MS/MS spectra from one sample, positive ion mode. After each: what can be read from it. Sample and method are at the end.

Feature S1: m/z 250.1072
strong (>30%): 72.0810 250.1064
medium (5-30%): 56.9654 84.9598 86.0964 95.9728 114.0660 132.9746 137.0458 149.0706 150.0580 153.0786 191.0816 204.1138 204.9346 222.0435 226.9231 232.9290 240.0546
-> The ion is C13H16NO4+. This scan alone may not settle the call. Eluted at 0.5 min.

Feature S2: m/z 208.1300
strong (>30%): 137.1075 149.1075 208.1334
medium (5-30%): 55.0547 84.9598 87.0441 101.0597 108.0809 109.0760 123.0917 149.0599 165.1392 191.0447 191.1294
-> By mass alone: 101.0597 C5H9O2+, 87.0441 C4H7O2+, 55.0547 C4H7+. Eluted at 0.5 min.

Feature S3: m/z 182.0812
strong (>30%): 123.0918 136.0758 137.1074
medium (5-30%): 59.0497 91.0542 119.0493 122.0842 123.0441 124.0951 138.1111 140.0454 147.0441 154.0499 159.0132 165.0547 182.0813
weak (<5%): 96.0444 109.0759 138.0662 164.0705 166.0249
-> [M+H]+ of C9H11NO3: Tyrosine, NC(Cc1ccc(O)cc1)C(=O)O. Likely class: Carboxylic acids and derivatives. Eluted at 0.4 min.
Ranked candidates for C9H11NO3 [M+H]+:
Tyrosine, NC(Cc1ccc(O)cc1)C(=O)O: 91%
none of these: 9%
Peak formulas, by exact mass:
m/z 182.0813 C9H12NO3+ (precursor)
m/z 165.0547 C9H9O3+ (NH3 lost)
m/z 164.0705 C9H10NO2+ (H2O lost)
m/z 154.0499 C7H8NO3+ (C2H4 lost)
m/z 147.0441 C9H7O2+ (H2O + NH3 lost)
m/z 136.0758 C8H10NO+ tyrosine immonium
m/z 123.0441 C7H7O2+ (C2H5NO lost)
m/z 119.0493 C8H7O+ (CH5NO2 lost)
m/z 96.0444 C5H6NO+ (C4H6O2 lost)
m/z 91.0542 C7H7+ benzyl/tropylium
m/z 59.0497 C3H7O+ (C6H5NO2 lost)

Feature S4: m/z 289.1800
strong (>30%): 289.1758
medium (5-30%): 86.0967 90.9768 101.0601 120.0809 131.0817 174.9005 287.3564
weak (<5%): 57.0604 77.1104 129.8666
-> By mass alone: 101.0601 C5H9O2+, 86.0967 C5H12N+. Eluted at 0.8 min.

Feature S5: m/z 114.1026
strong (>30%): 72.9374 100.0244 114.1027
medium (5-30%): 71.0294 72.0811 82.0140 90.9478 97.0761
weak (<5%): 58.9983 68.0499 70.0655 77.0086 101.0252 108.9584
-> C5H12N3+; most likely C5H11N3 as [M+H]+. No structure assigned. Eluted at 0.3 min.

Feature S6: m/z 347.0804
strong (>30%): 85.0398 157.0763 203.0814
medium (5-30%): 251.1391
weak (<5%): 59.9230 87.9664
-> Tentative formulas, best first: C15H15N4O4S+, score 0.66. The first would be C15H14N4O4S as [M+H]+. If C15H15N4O4S+: fragments: 203.0814 C11H11N2O2+, 157.0763 C10H9N2+, 85.0398 C3H5N2O+. Eluted at 2.0 min.

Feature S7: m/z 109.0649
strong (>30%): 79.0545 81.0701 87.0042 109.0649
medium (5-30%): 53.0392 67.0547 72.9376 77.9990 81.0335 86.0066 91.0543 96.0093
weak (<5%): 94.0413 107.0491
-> The ion is C7H9O+. Eluted at 2.2 min.
Ranked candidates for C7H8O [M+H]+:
Benzyl alcohol, OCc1ccccc1: 7%
2-propenylfuran, CC=Cc1ccco1: 4%
none of these: 89%
Peak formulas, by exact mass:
m/z 109.0649 C7H9O+ (precursor)
m/z 91.0543 C7H7+ (H2O lost)
m/z 81.0701 C6H9+ (CO lost)
m/z 81.0335 C5H5O+ (C2H4 lost)
m/z 79.0545 C6H7+ (CH2O lost)
m/z 67.0547 C5H7+ (C2H2O lost)
m/z 53.0392 C4H5+ (C3H4O lost)

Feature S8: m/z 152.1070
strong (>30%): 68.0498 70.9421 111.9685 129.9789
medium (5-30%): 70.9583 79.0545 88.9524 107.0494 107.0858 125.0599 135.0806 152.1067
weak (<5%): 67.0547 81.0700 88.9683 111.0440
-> The ion is C9H14NO+. This ion alone may not settle the call. Some main peaks are unassigned, so the spectrum may be mixed. Eluted at 2.4 min.

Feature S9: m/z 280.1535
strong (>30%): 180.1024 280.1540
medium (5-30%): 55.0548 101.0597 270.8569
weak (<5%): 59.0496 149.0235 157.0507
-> Tentative composition C15H22NO4+. Eluted at 2.2 min.
Peak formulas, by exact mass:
m/z 280.1540 C15H22NO4+ (precursor)
m/z 180.1024 C10H14NO2+ (C5H8O2 lost)
m/z 149.0235 C8H5O3+ (C7H17NO lost)
m/z 101.0597 C5H9O2+ (C10H13NO2 lost)
m/z 59.0496 C3H7O+
m/z 55.0548 C4H7+

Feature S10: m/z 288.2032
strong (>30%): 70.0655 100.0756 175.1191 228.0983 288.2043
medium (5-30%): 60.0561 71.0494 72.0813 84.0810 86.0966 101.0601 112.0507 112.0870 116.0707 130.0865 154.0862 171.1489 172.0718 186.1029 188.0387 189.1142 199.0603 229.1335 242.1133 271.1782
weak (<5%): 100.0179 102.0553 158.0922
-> Tentatively CCC(C)C(NC(=O)C(N)CCCN=C(N)N)C(=O)O or a related isomer (C12H25N5O3, [M+H]+). Eluted at 0.4 min.
Peak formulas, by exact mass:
m/z 288.2043 C12H26N5O3+ (precursor)
m/z 189.1142 C10H13N4+ (C2H13NO3 lost)
m/z 175.1191 C6H15N4O2+ (C6H11NO lost)
m/z 172.0718 C6H10N3O3+ (C6H16N2 lost)
m/z 171.1489 C9H19N2O+ (C3H7N3O2 lost)
m/z 158.0922 C6H12N3O2+ (C6H14N2O lost)
m/z 154.0862 C8H12NO2+ (C4H14N4O lost)
m/z 130.0865 C6H12NO2+ (C6H14N4O lost)
m/z 116.0707 C5H10NO2+ (C7H16N4O lost)
m/z 112.0870 C5H10N3+ (C7H16N2O3 lost)
m/z 112.0507 C4H6N3O+ (C8H20N2O2 lost)
m/z 102.0553 C4H8NO2+ (C8H18N4O lost)
m/z 101.0601 C5H9O2+ (C7H17N5O lost)
m/z 100.0756 C5H10NO+ (C7H16N4O2 lost)
m/z 86.0966 C5H12N+
m/z 84.0810 C5H10N+
m/z 72.0813 C4H10N+
m/z 71.0494 C4H7O+
m/z 70.0655 C4H8N+

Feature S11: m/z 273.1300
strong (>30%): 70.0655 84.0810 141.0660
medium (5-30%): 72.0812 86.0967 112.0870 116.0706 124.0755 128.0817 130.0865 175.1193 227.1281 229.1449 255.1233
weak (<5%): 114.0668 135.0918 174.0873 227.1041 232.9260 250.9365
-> Tentative formulas, best first: C9H17N6O4+, score 0.73. The first would be C9H16N6O4 as [M+H]+. If C9H17N6O4+: fragment formulas: 175.1193 C6H15N4O2+, 174.0873 C6H12N3O3+, 141.0660 C6H9N2O2+, 130.0865 C6H12NO2+, 128.0817 C5H10N3O+, 116.0706 C5H10NO2+, 114.0668 C4H8N3O+, 112.0870 C5H10N3+, 86.0967 C5H12N+, 84.0810 C5H10N+, 72.0812 C4H10N+, 70.0655 C4H8N+. Eluted at 0.3 min.

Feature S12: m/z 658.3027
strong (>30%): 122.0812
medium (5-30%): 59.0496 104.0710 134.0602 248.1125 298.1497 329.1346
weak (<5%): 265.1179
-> By mass alone: 122.0812 C4H12NO3+, 104.0710 C4H10NO2+, 59.0496 C3H7O+. Tentative formulas, best first: C26H48N3O16+, score 0.10. Eluted at 0.4 min.

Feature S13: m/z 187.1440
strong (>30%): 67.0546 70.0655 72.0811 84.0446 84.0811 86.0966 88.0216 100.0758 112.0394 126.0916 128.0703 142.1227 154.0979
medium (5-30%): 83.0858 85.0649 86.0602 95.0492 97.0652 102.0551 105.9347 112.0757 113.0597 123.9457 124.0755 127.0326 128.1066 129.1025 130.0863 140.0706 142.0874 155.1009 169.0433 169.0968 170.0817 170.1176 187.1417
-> C9H19N2O2+; most likely C9H18N2O2 as [M+H]+. No structure assigned. Eluted at 0.5 min.
Peak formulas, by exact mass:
m/z 170.1176 C9H16NO2+ (NH3 lost)
m/z 142.1227 C8H16NO+ (CH3NO lost)
m/z 130.0863 C6H12NO2+ (C3H7N lost)
m/z 129.1025 C6H13N2O+ (C3H6O lost)
m/z 128.1066 C7H14NO+ (C2H5NO lost)
m/z 128.0703 C6H10NO2+ (C3H9N lost)
m/z 126.0916 C7H12NO+ (C2H7NO lost)
m/z 124.0755 C7H10NO+ (C2H9NO lost)
m/z 113.0597 C6H9O2+ (C3H10N2 lost)
m/z 112.0757 C6H10NO+ (C3H9NO lost)
m/z 102.0551 C4H8NO2+ (C5H11N lost)
m/z 100.0758 C5H10NO+ (C4H9NO lost)
m/z 97.0652 C6H9O+ (C3H10N2O lost)
m/z 95.0492 C6H7O+ (C3H12N2O lost)
m/z 86.0966 C5H12N+ (C4H7NO2 lost)
m/z 86.0602 C4H8NO+ (C5H11NO lost)
m/z 85.0649 C5H9O+ (C4H10N2O lost)
m/z 84.0811 C5H10N+ (C4H9NO2 lost)
m/z 84.0446 C4H6NO+ (C5H13NO lost)
m/z 83.0858 C6H11+ (C3H8N2O2 lost)
m/z 72.0811 C4H10N+ (C5H9NO2 lost)
m/z 70.0655 C4H8N+ (C5H11NO2 lost)
m/z 67.0546 C5H7+ (C4H12N2O2 lost)

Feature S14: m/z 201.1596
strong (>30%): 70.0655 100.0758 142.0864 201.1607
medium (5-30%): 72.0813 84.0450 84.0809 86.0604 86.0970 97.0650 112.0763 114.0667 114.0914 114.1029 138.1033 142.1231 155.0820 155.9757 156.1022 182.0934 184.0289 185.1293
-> C10H21N2O2+; most likely C10H20N2O2 as [M+H]+. No structure assigned. Eluted at 0.3 min.
Ranked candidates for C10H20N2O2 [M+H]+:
CC(=O)CCCC(=O)NCCCCN: 30%
N-(4-acetamidobutyl)butanamide, CCCC(=O)NCCCCNC(C)=O (in silico): 6%
none of these: 64%
Peak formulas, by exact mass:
m/z 201.1607 C10H21N2O2+ (precursor)
m/z 185.1293 C9H17N2O2+ (CH4 lost)
m/z 156.1022 C8H14NO2+ (C2H7N lost)
m/z 142.1231 C8H16NO+ (C2H5NO lost)
m/z 142.0864 C7H12NO2+ (C3H9N lost)
m/z 114.0914 C6H12NO+ (C4H9NO lost)
m/z 112.0763 C6H10NO+ (C4H11NO lost)
m/z 100.0758 C5H10NO+ (C5H11NO lost)
m/z 97.0650 C6H9O+ (C4H12N2O lost)
m/z 86.0970 C5H12N+ (C5H9NO2 lost)
m/z 86.0604 C4H8NO+ (C6H13NO lost)
m/z 84.0809 C5H10N+ (C5H11NO2 lost)
m/z 84.0450 C4H6NO+ (C6H15NO lost)
m/z 72.0813 C4H10N+ (C6H11NO2 lost)
m/z 70.0655 C4H8N+ (C6H13NO2 lost)

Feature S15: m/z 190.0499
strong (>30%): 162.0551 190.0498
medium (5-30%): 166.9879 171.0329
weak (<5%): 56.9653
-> C10H8NO3+; most likely C10H7NO3 as [M+H]+. No structure assigned. This scan alone may not settle the call. Eluted at 0.7 min.
Ranked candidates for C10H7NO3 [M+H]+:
Kynurenic acid, O=C(O)c1cc(=O)c2ccccc2[nH]1: 45%
8-hydroxy-2-quinolinecarboxylic acid, O=C(O)c1ccc2cccc(O)c2n1: 6%
none of these: 49%
Peak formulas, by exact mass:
m/z 190.0498 C10H8NO3+ (precursor)
m/z 162.0551 C9H8NO2+ (CO lost)

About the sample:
Organism or sample type: Rattus norvegicus
Mass spectrometer: Q Exactive
Preparation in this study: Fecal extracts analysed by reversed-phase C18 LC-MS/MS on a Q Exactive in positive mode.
Material: feces
Setting: chronic disruption of rhythms
Treatment: control diet
Project: ONR Primary - Rat - fecal
